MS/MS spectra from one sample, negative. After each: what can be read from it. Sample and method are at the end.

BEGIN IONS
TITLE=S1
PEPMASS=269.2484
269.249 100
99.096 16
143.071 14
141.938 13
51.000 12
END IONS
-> Ion formula probably C17H33O2-. A better scan would help confirm this. The spectrum may be mixed. Retention time: 124 s. Collision energy 30.

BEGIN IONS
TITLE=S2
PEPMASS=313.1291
59.014 100 C2H3O2-
255.197 32
91.022 26
64.032 21 C5H4-•
169.087 16 C9H13O3-
END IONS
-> Ion formula probably C15H21O7-. A better scan would help confirm this. Confidence 0.83. The spectrum may be mixed. Retention time: 124 s. Collision energy 30.

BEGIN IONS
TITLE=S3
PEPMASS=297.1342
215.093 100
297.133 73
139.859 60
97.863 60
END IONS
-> Ion formula probably C15H21O6-. A better scan would help confirm this. The spectrum may be mixed. Retention time: 124 s. Collision energy 30.

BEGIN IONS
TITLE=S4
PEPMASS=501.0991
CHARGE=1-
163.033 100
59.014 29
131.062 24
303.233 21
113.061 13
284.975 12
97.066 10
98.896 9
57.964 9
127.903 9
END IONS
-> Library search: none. No confident formula. The spectrum may be mixed. Retention time: 124 s. Collision energy 30.

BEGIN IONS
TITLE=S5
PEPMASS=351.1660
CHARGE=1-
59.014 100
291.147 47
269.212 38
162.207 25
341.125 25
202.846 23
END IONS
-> Ion formula probably C15H27O9-. A better scan would help confirm this. Retention time: 124 s. Collision energy 30.

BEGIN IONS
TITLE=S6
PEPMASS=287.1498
59.014 100 C2H3O2-
87.009 19 C3H3O3-
227.973 10
99.045 8 C5H7O2-
253.182 8
112.014 8
273.913 7
203.974 7
83.049 7 C5H7O-
END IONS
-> Ion formula probably C14H23O6-. Confidence 0.57. The spectrum may be mixed. Retention time: 124 s. Collision energy 30.

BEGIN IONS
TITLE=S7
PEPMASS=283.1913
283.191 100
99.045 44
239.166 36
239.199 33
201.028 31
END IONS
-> Ion formula C16H27O4-; adduct and structure open. A better scan would help confirm this. The spectrum may be mixed. Retention time: 124 s. Collision energy 30.

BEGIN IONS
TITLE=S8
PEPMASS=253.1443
209.155 100 C13H21O2- loss of CO2
253.144 21 C14H21O4- (precursor)
242.070 19
240.104 17
END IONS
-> C14H21O4-; most likely C14H22O4 as [M-H]-. No structure assigned. Confidence 0.79. The spectrum may be mixed. Retention time: 124 s. Collision energy 30.
Ranked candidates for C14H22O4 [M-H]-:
26% C=C1C(=O)OC(CCCCCCCC)C1C(=O)O
74% other

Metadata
Organism: Caenorhabditis elegans
Mass spectrometer: Thermo Orbitrap ID-X Tribrid
This injection: method: negative mode lipidomics, C18; medium: NGM plates with OP50, 51 mM NaCl; genotype: osm-8(dr170) mutant; time: day 1 adult; material: whole worms (day 1 adults); chromatography: Reversed phase; Thermo Accucore Vanquish C18+ UHPLC (100 x 2.1mm, 1.5um)
Project: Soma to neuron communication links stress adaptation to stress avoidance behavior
